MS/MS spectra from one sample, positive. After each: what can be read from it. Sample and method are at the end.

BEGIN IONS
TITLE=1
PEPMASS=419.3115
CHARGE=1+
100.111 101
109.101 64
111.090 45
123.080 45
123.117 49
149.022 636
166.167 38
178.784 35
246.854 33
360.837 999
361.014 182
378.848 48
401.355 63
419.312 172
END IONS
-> Tentative composition C26H43O4+. Some main peaks are unassigned, so the spectrum may be mixed. Eluted at 4703 s.

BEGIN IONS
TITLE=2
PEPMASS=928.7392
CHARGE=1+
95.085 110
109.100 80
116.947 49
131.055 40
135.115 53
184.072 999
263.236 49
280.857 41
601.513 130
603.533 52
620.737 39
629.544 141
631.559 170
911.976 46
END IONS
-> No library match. Formula: undetermined. Small ions: 135.115 C10H15+, 109.100 C8H13+, 95.085 C7H11+. Eluted at 4712 s.

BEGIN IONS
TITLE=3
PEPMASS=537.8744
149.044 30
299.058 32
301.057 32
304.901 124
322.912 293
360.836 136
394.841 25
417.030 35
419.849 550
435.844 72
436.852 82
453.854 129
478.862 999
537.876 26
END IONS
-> Likely inorganic or metal-containing ion. (p = 0.80). Eluted at 4719 s.

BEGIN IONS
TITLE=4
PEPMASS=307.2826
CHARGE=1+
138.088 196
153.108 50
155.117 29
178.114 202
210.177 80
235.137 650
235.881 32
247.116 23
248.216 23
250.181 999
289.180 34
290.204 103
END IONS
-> Ion formula C18H35N4+; adduct and structure open. This scan alone may not settle the call. Some main peaks are unassigned, so the spectrum may be mixed. Eluted at 4728 s.

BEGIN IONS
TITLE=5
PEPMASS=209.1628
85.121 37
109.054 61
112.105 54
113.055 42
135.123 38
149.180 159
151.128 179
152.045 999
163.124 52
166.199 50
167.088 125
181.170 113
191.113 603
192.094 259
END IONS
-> Ion formula C12H21N2O+; adduct and structure open. This scan alone may not settle the call. Some main peaks are unassigned, so the spectrum may be mixed. Eluted at 4733 s.

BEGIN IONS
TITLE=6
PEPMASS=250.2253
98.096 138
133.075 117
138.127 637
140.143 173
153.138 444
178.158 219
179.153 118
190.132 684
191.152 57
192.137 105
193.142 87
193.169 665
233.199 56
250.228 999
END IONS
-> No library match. Formula: undetermined. Small ions: 153.138 C9H17N2+, 140.143 C9H18N+, 138.127 C9H16N+, 98.096 C6H12N+. Eluted at 4734 s.

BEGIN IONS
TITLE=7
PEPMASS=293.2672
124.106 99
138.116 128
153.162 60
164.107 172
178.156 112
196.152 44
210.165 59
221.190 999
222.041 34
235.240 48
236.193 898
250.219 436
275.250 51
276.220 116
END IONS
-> Ion formula C17H33N4+; adduct and structure open. This scan alone may not settle the call. Some main peaks are unassigned, so the spectrum may be mixed. Eluted at 4748 s.

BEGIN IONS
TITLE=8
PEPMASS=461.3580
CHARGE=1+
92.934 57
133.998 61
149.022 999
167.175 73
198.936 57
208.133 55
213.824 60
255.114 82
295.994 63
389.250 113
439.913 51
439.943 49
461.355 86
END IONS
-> C29H49O4+; most likely C29H48O4 as [M+H]+. No structure assigned. Likely class: Benzene and substituted derivatives. (p = 0.77). Eluted at 4754 s.
Peak assignments: 461.355 = C29H49O4+ precursor | 149.022 = C8H5O3+
Chance of each structure for C29H48O4 [M+H]+: 1-O-decyl 2-O-undecyl benzene-1,2-dicarboxylate, CCCCCCCCCCCOC(=O)c1ccccc1C(=O)OCCCCCCCCCC (20%) | 2-henicosoxycarbonylbenzoic acid, CCCCCCCCCCCCCCCCCCCCCOC(=O)c1ccccc1C(=O)O (7%) | something else (73%)

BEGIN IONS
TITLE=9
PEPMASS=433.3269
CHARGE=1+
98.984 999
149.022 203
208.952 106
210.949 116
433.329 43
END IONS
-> Tentative composition C27H45O4+. This scan alone may not settle the call. Some main peaks are unassigned, so the spectrum may be mixed. Eluted at 4757 s.

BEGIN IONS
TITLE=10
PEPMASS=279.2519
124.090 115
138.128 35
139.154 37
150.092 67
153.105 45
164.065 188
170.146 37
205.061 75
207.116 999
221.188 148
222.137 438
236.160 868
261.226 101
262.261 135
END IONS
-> Tentative composition C16H31N4+. This scan alone may not settle the call. Some main peaks are unassigned, so the spectrum may be mixed. Eluted at 4766 s.

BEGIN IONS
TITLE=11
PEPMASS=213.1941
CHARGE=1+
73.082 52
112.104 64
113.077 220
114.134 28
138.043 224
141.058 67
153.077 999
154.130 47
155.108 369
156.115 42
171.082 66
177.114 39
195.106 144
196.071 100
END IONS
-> Tentative composition C12H25N2O+. This scan alone may not settle the call. Some main peaks are unassigned, so the spectrum may be mixed. Eluted at 4769 s.

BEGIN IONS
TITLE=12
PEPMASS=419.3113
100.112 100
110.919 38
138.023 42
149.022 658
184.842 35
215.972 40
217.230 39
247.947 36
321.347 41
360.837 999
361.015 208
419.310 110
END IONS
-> C26H43O4+; most likely C26H42O4 as [M+H]+. No structure assigned. Eluted at 4770 s.

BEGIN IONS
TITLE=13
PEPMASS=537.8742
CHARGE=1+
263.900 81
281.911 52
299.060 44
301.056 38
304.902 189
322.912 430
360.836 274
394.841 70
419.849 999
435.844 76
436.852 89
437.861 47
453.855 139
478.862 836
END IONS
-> Likely inorganic or metal-containing ion. (p = 0.80). Eluted at 4787 s.

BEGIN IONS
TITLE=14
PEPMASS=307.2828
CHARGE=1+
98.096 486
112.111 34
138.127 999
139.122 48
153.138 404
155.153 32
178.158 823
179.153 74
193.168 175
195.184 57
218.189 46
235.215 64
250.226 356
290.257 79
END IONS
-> [M+H]+ of C18H34N4; a weak lead is CCC1CC(=NN=C2CC(C)(C)NC(C)(C)C2)CC(C)(C)N1 or something close to it. (p = 0.51). Eluted at 4791 s.
Peak assignments: 290.257 = C18H32N3+ loss of NH3 | 250.226 = C15H28N3+ loss of C3H7N | 235.215 = C15H27N2+ loss of C3H8N2 | 218.189 = C15H24N+ loss of C3H11N3 | 195.184 = C12H23N2+ | 193.168 = C12H21N2+ | 179.153 = C11H19N2+ | 178.158 = C12H20N+ | 153.138 = C9H17N2+ | 139.122 = C8H15N2+ | 138.127 = C9H16N+ | 98.096 = C6H12N+
Chance of each structure for C18H34N4 [M+H]+: CC1(C)CC(=NN=C2CC(C)(C)NC(C)(C)C2)CC(C)(C)N1 (22%) | CCC1CC(=NN=C2CC(C)(C)NC(C)(C)C2)CC(C)(C)N1 (9%) | something else (69%)

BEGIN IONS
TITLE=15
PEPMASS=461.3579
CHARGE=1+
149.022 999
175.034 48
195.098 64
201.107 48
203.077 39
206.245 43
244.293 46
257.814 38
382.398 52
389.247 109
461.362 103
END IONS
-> C29H49O4+; most likely C29H48O4 as [M+H]+. No structure assigned. Likely class: Benzene and substituted derivatives. (p = 0.78). Eluted at 4818 s.
Peak assignments: 461.362 = C29H49O4+ precursor | 149.022 = C8H5O3+
Chance of each structure for C29H48O4 [M+H]+: 1-O-decyl 2-O-undecyl benzene-1,2-dicarboxylate, CCCCCCCCCCCOC(=O)c1ccccc1C(=O)OCCCCCCCCCC (20%) | 2-henicosoxycarbonylbenzoic acid, CCCCCCCCCCCCCCCCCCCCCOC(=O)c1ccccc1C(=O)O (7%) | something else (73%)

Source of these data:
Organism or sample type: Mus musculus
Preparation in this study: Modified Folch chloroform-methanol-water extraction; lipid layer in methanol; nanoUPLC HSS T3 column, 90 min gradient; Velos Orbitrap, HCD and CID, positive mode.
Material: lung
Method: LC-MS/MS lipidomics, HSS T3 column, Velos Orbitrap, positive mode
Strain: C57BL/6J
Dataset: Lipidomics reveals dramatic lipid compositional changes in the maturing postnatal lung
Keywords: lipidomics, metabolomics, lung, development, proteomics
